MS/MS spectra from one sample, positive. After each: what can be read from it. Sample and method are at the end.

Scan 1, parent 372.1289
strong (>30%): 74.0970
medium (5-30%): 57.0704 [C4H9+] 206.0814 [C11H12NO3+ (C5H10O6 lost)] 291.0867 [C15H15O6+ (CH7NO3 lost)] 319.1207 337.0884 354.1168
weak (<5%): 88.0398 109.0647 [C7H9O+] 175.0749 181.0858 190.9546 218.0814 [C12H12NO3+ (C4H10O6 lost)] 248.0939 266.1021 281.1190 299.1254 301.1052
-> Ion formula probably C16H22NO9+. This scan alone may not settle the call. Estimated probability 0.90. Retention time: 2.0 min.

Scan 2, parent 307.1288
strong (>30%): 307.1288 [precursor]
medium (5-30%): 74.0970 [C4H12N+] 110.0604 [C6H8NO+ (C9H11NO4 lost)] 145.0654 [C10H9O+ (C5H10N2O4 lost)] 145.1012 [C11H13+ (C4H6N2O5 lost)] 159.0806 [C11H11O+ (C4H8N2O4 lost)] 161.0962 [C11H13O+ (C4H6N2O4 lost)] 173.0966 [C12H13O+ (C3H6N2O4 lost)] 187.0748 201.0911 [C13H13O2+ (C2H6N2O3 lost)] 215.0691 261.1235 [C14H17N2O3+ (CH2O2 lost)] 262.1067 263.1392 [C14H19N2O3+ (CO2 lost)] 275.1031 [C14H15N2O4+ (CH4O lost)] 275.1393 289.1178 289.1543
-> C15H19N2O5+; most likely C15H18N2O5 as [M+H]+. No structure assigned. Estimated probability 0.80. Retention time: 2.0 min.

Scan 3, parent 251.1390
strong (>30%): 140.0707 [C7H10NO2+ (C6H9NO lost)] 233.0931 251.1395 [precursor]
medium (5-30%): 59.0499 [C3H7O+ (C10H12N2O2 lost)] 107.0857 [C8H11+ (C5H8N2O3 lost)] 122.0601 [C7H8NO+ (C6H11NO2 lost)] 135.0807 [C9H11O+ (C4H8N2O2 lost)] 159.0806 [C11H11O+ (C2H8N2O2 lost)] 162.0918 [C10H12NO+ (C3H7NO2 lost)] 163.0746 178.0865 [C10H12NO2+ (C3H7NO lost)] 206.0818 [C11H12NO3+ (C2H7N lost)] 215.0820 219.0759 219.1136 [C12H15N2O2+ (CH4O lost)] 223.1083 [C11H15N2O3+ (C2H4 lost)] 233.1281 234.1124 [C13H16NO3+ (NH3 lost)]
-> Ion formula C13H19N2O3+; adduct and structure open. Estimated probability 0.99. Retention time: 2.0 min.

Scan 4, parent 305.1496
strong (>30%): 259.1442 [C15H19N2O2+ (CH2O2 lost)] 305.1503 [precursor]
medium (5-30%): 74.0969 [C4H12N+] 171.0800 [C12H11O+ (C4H10N2O3 lost)] 220.1633 287.1001 287.1377
weak (<5%): 69.0342 [C4H5O+] 121.0646 [C8H9O+ (C8H12N2O3 lost)] 159.0807 [C11H11O+ (C5H10N2O3 lost)] 173.0956 188.1071 [C12H14NO+ (C4H7NO3 lost)] 199.0767 [C13H11O2+ (C3H10N2O2 lost)] 213.0910 [C14H13O2+ (C2H8N2O2 lost)] 231.1046 259.0982 [C15H15O4+ (CH6N2 lost)] 261.1226 277.1169
-> C16H21N2O4+; most likely C16H20N2O4 as [M+H]+. No structure assigned. Estimated probability 0.73. Retention time: 1.9 min.

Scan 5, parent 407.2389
strong (>30%): 74.0971 [C4H12N+]
medium (5-30%): 57.0706 [C4H9+] 83.0496 [C5H7O+] 86.0605 [C4H8NO+] 111.0443 [C6H7O2+] 125.0601 [C7H9O2+] 128.0704 [C6H10NO2+] 184.0966 [C9H14NO3+] 202.1075 [C9H16NO4+]
weak (<5%): 142.0859 152.0715 243.1036 287.0915 304.1176 315.1285 343.1315 389.0834 389.1324
-> Ion formula probably C18H35N2O8+. This ion alone may not settle the call. Estimated probability 0.57. Retention time: 2.0 min.

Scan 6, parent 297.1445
strong (>30%): 74.0971 [C4H12N+] 124.0758 [C7H10NO+ (C7H11NO4 lost)] 188.1077 [C12H14NO+ (C2H7NO4 lost)] 190.1228 [C12H16NO+ (C2H5NO4 lost)] 233.1298 [C13H17N2O2+ (CH2O2 + H2O lost)] 279.1338 297.1460 [precursor]
medium (5-30%): 110.0604 [C6H8NO+ (C8H13NO4 lost)] 139.0756 [C8H11O2+ (C6H10N2O3 lost)] 147.0803 [C10H11O+ (C4H10N2O4 lost)] 149.0595 [C9H9O2+ (C5H12N2O3 lost)] 163.0748 177.0902 191.0697 219.2803 234.1116 251.1002 279.0957
-> Ion formula probably C14H21N2O5+. Estimated probability 0.84. Retention time: 2.1 min.

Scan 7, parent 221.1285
strong (>30%): 203.1179 [C12H15N2O+ (H2O lost)] 221.1288 [precursor]
medium (5-30%): 147.0802 [C10H11O+ (C2H6N2O lost)] 175.1243 [C11H15N2+ (CH2O2 lost)] 188.0947
weak (<5%): 73.0472 91.0575 105.0702 119.0856 133.0650 146.0846 160.0994 175.0749 [C11H11O2+ (CH6N2 lost)] 176.0701 176.1074 189.1022 203.0823 219.2477
-> C12H17N2O2+; most likely C12H16N2O2 as [M+H]+. No structure assigned. Estimated probability 0.84. Retention time: 2.0 min.

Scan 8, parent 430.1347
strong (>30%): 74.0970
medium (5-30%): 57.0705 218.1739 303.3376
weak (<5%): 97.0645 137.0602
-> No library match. Formula: undetermined. Fragments with one fitting formula: 74.0970 C4H12N+, 57.0705 C4H9+. Retention time: 1.9 min.

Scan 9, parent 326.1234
strong (>30%): 74.0971 [C4H12N+] 262.1084 [C14H16NO4+ (CH2O2 + H2O lost)] 280.1197 [C14H18NO5+ (CH2O2 lost)] 308.1098 326.1255 [precursor]
medium (5-30%): 124.0758 [C7H10NO+] 136.0756 [C8H10NO+ tyrosine immonium] 137.0596 [C8H9O2+ (C7H11NO5 lost)] 162.0913 [C10H12NO+ (C5H8O6 lost)] 173.0962 [C12H13O+ (C3H7NO6 lost)] 192.1009 202.0873 [C12H12NO2+ (C3H8O5 lost)] 206.0810 [C11H12NO3+ (C4H8O4 lost)] 208.0969 [C11H14NO3+ (C4H6O4 lost)] 234.0779 248.0920 [C13H14NO4+ (C2H6O3 lost)] 290.1019 308.0772
-> [M+H]+ of C15H19NO7, probably O=C(O)CCCC(NC(Cc1ccc(O)cc1)C(=O)O)C(=O)O. Estimated probability 0.75. Retention time: 2.0 min.
Chance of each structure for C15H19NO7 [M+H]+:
- O=C(O)CCCC(NC(Cc1ccc(O)cc1)C(=O)O)C(=O)O, p=0.75
- O=C(O)CCCCC(=O)NC(Cc1ccc(O)c(O)c1)C(=O)O (in silico), p=0.03
- none of these, p=0.22

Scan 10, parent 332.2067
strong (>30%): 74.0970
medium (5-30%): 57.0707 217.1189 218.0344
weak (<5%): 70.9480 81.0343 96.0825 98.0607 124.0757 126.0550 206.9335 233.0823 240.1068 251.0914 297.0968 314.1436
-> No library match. Candidate ion formulas, none certain: C16H30NO6+ 0.46. Fragments with one fitting formula: 74.0970 C4H12N+. Retention time: 2.1 min.

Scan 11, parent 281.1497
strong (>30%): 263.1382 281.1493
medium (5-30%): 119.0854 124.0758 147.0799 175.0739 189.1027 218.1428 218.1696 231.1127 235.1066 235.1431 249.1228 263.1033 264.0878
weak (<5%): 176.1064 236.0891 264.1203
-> Ion formula probably C14H21N2O4+. This scan alone may not settle the call. Retention time: 2.0 min.

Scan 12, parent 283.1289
strong (>30%): 124.0760 [C7H10NO+ (C6H9NO4 lost)] 218.8479 220.0971 [C12H14NO3+ (CH5NO2 lost)] 238.1075 [C12H16NO4+ (CH3NO lost)] 265.1180 265.1548 268.9784 283.1285 [precursor]
medium (5-30%): 133.0652 [C9H9O+ (C4H10N2O4 lost)] 136.0757 [C8H10NO+ (C5H9NO4 lost)] 149.0595 [C9H9O2+ (C4H10N2O3 lost)] 163.0753 [C10H11O2+ (C3H8N2O3 lost)] 176.1068 [C11H14NO+ (C2H5NO4 lost)] 177.0903 237.1249 [C12H17N2O3+ (CH2O2 lost)] 248.0910 251.1405 266.1029 [C13H16NO5+ (NH3 lost)]
-> Ion formula probably C13H19N2O5+. Estimated probability 0.85. Retention time: 1.9 min.

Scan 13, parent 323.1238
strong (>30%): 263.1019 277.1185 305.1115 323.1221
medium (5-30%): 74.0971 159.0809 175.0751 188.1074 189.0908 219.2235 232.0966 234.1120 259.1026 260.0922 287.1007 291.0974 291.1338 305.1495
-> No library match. Formula: undetermined. Precursor loses CH4O to 291.0974, CH2O2 to 277.1185. Fragments with one fitting formula: 74.0971 C4H12N+. Retention time: 2.1 min.

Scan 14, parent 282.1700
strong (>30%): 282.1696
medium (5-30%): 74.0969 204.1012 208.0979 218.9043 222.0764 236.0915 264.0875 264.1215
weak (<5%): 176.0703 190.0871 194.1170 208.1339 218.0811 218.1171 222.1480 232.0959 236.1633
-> C15H24NO4+; most likely C15H23NO4 as [M+H]+. No structure assigned. Retention time: 1.9 min.

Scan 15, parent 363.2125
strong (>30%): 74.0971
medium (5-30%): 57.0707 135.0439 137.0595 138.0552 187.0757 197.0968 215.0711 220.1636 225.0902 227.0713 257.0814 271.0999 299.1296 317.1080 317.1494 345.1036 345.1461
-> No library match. Formula: undetermined. Fragments with one fitting formula: 138.0552 C7H8NO2+, 74.0971 C4H12N+. Retention time: 2.0 min.

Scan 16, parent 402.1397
strong (>30%): 74.0970 [C4H12N+]
medium (5-30%): 57.0705 [C4H9+] 321.0984 [C16H17O7+ (CH7NO3 lost)] 349.0918 [C17H17O8+ (2 H2O + NH3 lost)] 367.0997
weak (<5%): 75.1003 83.0494 100.0401 125.0595 162.0915 [C10H12NO+] 170.9131 249.7198 257.0812 [C15H13O4+ (C2H11NO6 lost)] 275.0928 [C15H15O5+ (C2H9NO5 lost)] 303.3152 325.0941 337.0192 339.1058
-> Ion formula probably C17H24NO10+. This ion alone may not settle the call. Estimated probability 0.66. Retention time: 2.0 min.

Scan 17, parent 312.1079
strong (>30%): 74.0970 [C4H12N+] 138.0549 [C7H8NO2+ (C7H10O5 lost)] 248.0912 294.0965 312.1083 [precursor]
medium (5-30%): 135.0802 [C9H11O+ (C5H7NO6 lost)] 136.0753 [C8H10NO+ tyrosine immonium] 192.1018 [C11H14NO2+ (C3H4O5 lost)] 204.1022 [C12H14NO2+ (C2H4O5 lost)] 206.0813 [C11H12NO3+ (C3H6O4 lost)] 216.0650 220.0968 [C12H14NO3+ (C2H4O4 lost)] 234.0764 [C12H12NO4+ (C2H6O3 lost)] 250.1067 252.0863 266.1024 [C13H16NO5+ (CH2O2 lost)] 294.1343 294.2058
-> [M+H]+ of C14H17NO7, probably O=C(O)CCC(NC(Cc1ccc(O)cc1)C(=O)O)C(=O)O. Estimated probability 0.75. Retention time: 2.1 min.
Chance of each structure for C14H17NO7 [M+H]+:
- O=C(O)CCC(NC(Cc1ccc(O)cc1)C(=O)O)C(=O)O, p=0.75
- none of these, p=0.25

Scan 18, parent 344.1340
strong (>30%): 74.0971 [C4H12N+]
medium (5-30%): 57.0707 [C4H9+] 99.0440 [C5H7O2+] 109.0645 [C7H9O+] 147.0807 [C10H11O+ (C5H11NO7 lost)] 151.0752 [C9H11O2+ (C6H11NO6 lost)] 152.1068 [C9H14NO+ (C6H8O7 lost)] 166.0857 180.0661 [C9H10NO3+ (C6H12O5 lost)] 194.0817 [C10H12NO3+ (C5H10O5 lost)] 220.0957 222.0757 254.1013 280.0794 303.3214 308.1140 [C15H18NO6+ (2 H2O lost)] 326.1216 326.1629
-> Ion formula probably C15H22NO8+. Estimated probability 0.87. Retention time: 2.0 min.

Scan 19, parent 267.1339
strong (>30%): 267.1339 [precursor]
medium (5-30%): 105.0700 [C8H9+ (C5H10N2O4 lost)] 121.0650 [C8H9O+ (C5H10N2O3 lost)] 124.0756 [C7H10NO+ (C6H9NO3 lost)] 133.0647 [C9H9O+ (C4H10N2O3 lost)] 133.1010 [C10H13+ (C3H6N2O4 lost)] 147.0799 161.0590 175.0751 [C11H11O2+ (C2H8N2O2 lost)] 190.0859 [C11H12NO2+ (C2H7NO2 lost)] 194.1166 204.1019 [C12H14NO2+ (CH5NO2 lost)] 207.0788 222.1115 235.1083 [C12H15N2O3+ (CH4O lost)] 249.0876 249.1228 250.1067
-> Ion formula probably C13H19N2O4+. This scan alone may not settle the call. Estimated probability 0.81. Retention time: 2.1 min.

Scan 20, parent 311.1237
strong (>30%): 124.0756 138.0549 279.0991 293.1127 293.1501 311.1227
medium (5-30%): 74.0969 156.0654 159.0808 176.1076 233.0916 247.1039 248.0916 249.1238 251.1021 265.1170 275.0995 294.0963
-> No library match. Formula: undetermined. Precursor loses CH4O to 279.0991, C2H4O2 to 251.1021. Fragments with one fitting formula: 138.0549 C7H8NO2+, 124.0756 C7H10NO+, 74.0969 C4H12N+. Retention time: 2.1 min.

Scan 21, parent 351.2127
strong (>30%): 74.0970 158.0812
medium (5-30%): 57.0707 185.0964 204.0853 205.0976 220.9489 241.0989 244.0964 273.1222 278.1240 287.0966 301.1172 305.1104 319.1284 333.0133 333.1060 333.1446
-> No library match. Candidate ion formulas, none certain: C15H31N2O7+ 0.15. Fragments with one fitting formula: 158.0812 C7H12NO3+, 74.0970 C4H12N+. Retention time: 1.9 min.

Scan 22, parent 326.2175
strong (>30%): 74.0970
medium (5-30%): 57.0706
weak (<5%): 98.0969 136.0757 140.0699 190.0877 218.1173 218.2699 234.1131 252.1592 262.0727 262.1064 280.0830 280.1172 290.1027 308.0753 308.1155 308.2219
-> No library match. Candidate ion formulas, none certain: C14H32NO7+ 0.22. Fragments with one fitting formula: 74.0970 C4H12N+. Retention time: 1.8 min.

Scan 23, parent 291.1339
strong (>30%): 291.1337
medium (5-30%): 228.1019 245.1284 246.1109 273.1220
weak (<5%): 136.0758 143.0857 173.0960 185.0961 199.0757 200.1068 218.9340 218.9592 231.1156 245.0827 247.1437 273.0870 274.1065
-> Ion formula C15H19N2O4+; adduct and structure open. Retention time: 2.0 min.

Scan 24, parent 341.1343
strong (>30%): 74.0970 [C4H12N+] 123.0794 323.1223 341.1300
medium (5-30%): 107.0859 [C8H11+] 124.0756 [C7H10NO+] 147.0801 [C10H11O+ (C5H10N2O6 lost)] 175.0749 178.0863 [C10H12NO2+ (C5H9NO5 lost)] 189.0541 189.0912 [C12H13O2+ (C3H8N2O5 lost)] 205.0859 [C12H13O3+ (C3H8N2O4 lost)] 221.0684 [C11H11NO4+•] 277.0733 277.1113 281.1116 305.1093 323.1623
-> Ion formula probably C15H21N2O7+. This scan alone may not settle the call. Estimated probability 0.86. Retention time: 2.1 min.

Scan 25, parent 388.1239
strong (>30%): 74.0971 [C4H12N+]
medium (5-30%): 101.0601 [C5H9O2+] 125.0593 [C7H9O2+] 128.0704 [C6H10NO2+] 303.3381 325.0918 [C15H17O8+ (CH5NO2 lost)] 353.0837
weak (<5%): 68.0335 194.8307 281.2220 335.0725
-> Ion formula probably C16H22NO10+. This ion alone may not settle the call. Estimated probability 0.87. Retention time: 1.9 min.

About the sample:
Source given for the study: environmental samples
MS platform: Q Exactive
Setting: CTD cast seawater
Method: LC-MS/MS positive mode, Q Exactive
Material: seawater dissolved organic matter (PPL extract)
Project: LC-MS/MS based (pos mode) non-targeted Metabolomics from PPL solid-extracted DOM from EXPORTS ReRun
